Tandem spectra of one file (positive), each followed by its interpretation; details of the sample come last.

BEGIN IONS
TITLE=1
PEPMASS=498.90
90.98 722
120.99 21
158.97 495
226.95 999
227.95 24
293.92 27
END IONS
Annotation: Likely salt cluster ion: C7H3O10F6Na6+. Eluted at 7.7 min.

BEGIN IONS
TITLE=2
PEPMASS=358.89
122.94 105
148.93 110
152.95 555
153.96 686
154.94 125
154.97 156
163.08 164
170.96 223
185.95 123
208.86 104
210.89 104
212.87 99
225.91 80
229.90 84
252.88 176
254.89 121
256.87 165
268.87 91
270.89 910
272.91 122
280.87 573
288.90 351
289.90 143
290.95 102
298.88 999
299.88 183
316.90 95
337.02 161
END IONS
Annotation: Likely inorganic or metal-containing ion. A better scan would help confirm this. Eluted at 6.4 min.

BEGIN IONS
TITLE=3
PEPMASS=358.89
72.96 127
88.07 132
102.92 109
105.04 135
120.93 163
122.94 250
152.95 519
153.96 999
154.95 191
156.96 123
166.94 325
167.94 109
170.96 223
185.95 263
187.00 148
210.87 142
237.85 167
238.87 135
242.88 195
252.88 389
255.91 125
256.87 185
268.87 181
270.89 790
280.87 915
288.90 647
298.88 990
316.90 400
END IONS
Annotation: Likely inorganic or metal-containing ion. A better scan would help confirm this. Eluted at 6.4 min.

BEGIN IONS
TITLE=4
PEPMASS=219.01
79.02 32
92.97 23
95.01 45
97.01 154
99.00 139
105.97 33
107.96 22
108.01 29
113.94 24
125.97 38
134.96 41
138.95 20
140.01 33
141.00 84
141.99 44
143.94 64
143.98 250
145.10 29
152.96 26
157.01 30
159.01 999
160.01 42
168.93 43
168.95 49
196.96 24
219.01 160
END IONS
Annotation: Likely inorganic or metal-containing ion. A better scan would help confirm this. Eluted at 8.3 min.

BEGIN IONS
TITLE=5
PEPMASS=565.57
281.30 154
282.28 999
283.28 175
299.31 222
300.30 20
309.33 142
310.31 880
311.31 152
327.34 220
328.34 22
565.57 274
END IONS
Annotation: Likely N-[2-(hexadecanoylamino)ethyl]octadecanamide, CCCCCCCCCCCCCCCCCC(=O)NCCNC(=O)CCCCCCCCCCCCCCC or a close isomer (C36H72N2O2, [M+H]+). Likely class: Fatty Acyls. Eluted at 5.7 min.
Chance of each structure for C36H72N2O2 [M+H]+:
  N-[2-(hexadecanoylamino)ethyl]octadecanamide, CCCCCCCCCCCCCCCCCC(=O)NCCNC(=O)CCCCCCCCCCCCCCC (0.73)
  none of these (0.27)

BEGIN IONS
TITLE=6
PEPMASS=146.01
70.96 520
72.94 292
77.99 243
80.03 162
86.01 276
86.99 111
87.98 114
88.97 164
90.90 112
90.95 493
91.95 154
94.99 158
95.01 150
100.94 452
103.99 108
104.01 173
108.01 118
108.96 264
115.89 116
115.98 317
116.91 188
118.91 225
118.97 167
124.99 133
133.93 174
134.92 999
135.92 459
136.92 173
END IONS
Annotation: Likely inorganic or metal-containing ion. A better scan would help confirm this. Eluted at 8.4 min.

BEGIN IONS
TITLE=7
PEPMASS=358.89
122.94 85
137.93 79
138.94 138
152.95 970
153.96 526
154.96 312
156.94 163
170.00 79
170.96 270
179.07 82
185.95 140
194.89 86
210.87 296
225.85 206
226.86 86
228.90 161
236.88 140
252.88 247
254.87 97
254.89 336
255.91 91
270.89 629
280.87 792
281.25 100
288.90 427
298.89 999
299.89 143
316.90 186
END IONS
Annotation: Likely inorganic or metal-containing ion. A better scan would help confirm this. Eluted at 6.2 min.

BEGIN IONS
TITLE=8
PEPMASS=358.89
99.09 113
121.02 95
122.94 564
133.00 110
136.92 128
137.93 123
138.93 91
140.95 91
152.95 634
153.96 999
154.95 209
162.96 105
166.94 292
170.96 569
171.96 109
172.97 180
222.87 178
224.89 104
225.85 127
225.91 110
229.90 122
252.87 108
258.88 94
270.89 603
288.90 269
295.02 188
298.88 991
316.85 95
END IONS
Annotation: Likely inorganic or metal-containing ion. A better scan would help confirm this. Eluted at 6.0 min.

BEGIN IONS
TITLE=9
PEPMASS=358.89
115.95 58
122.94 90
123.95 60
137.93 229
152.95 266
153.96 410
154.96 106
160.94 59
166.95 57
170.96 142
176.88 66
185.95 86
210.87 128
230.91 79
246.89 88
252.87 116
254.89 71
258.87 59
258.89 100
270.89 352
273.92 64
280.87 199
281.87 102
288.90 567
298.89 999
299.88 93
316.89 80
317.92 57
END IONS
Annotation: Likely inorganic or metal-containing ion. A better scan would help confirm this. Eluted at 6.5 min.

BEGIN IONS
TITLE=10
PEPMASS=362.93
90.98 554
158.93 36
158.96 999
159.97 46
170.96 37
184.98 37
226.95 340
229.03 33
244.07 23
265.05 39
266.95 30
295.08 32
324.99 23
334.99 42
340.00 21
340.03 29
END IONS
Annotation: Likely salt cluster ion: C5H5O10Na6+. Eluted at 7.7 min.

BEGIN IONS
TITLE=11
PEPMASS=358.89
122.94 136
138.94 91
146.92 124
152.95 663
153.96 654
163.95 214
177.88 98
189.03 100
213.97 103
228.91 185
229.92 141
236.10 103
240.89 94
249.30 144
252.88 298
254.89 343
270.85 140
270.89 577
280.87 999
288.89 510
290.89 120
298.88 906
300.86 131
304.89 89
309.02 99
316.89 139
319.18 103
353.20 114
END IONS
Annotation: Likely inorganic or metal-containing ion. A better scan would help confirm this. Eluted at 6.7 min.

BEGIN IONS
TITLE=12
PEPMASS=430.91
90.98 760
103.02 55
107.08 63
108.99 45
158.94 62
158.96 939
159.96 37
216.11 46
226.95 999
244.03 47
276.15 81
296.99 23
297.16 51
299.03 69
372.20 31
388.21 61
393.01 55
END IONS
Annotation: Likely inorganic or metal-containing ion. Eluted at 7.7 min.

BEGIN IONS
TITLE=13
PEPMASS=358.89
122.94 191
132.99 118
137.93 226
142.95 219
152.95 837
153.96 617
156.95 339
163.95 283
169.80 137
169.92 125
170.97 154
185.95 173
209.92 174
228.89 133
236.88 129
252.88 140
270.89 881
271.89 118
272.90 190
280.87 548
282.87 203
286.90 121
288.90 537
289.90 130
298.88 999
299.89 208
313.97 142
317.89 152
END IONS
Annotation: Likely inorganic or metal-containing ion. A better scan would help confirm this. Eluted at 6.0 min.

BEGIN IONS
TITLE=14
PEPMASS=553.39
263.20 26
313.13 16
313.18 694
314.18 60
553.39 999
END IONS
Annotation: C30H58NaO5S+; most likely C30H58O5S as [M+Na]+. No structure assigned. Eluted at 5.8 min.
Chance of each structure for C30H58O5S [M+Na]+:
  Didodecyl 3,3'-sulphinylbispropionate, CCCCCCCCCCCCOC(=O)CC[S+]([O-])CCC(=O)OCCCCCCCCCCCC (0.37)
  none of these (0.63)

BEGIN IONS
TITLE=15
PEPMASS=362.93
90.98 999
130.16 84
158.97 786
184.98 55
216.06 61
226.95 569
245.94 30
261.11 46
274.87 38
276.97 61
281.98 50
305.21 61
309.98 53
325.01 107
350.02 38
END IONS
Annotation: Likely inorganic or metal-containing ion. Eluted at 7.7 min.

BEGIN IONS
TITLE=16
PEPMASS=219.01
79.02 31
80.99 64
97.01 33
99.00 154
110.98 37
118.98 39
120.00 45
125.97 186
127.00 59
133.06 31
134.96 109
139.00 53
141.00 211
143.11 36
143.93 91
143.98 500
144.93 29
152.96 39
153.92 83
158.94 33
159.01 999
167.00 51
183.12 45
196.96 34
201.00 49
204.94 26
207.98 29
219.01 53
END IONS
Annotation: Likely inorganic or metal-containing ion. A better scan would help confirm this. Eluted at 8.5 min.

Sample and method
Acquired on: Maxis II HD Bruker q-TOF
Run type: standard
Project: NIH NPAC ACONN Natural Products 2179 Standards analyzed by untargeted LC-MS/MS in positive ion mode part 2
Keywords: Standards, Natural Products, NIH, Spectral libraries, Pure compounds
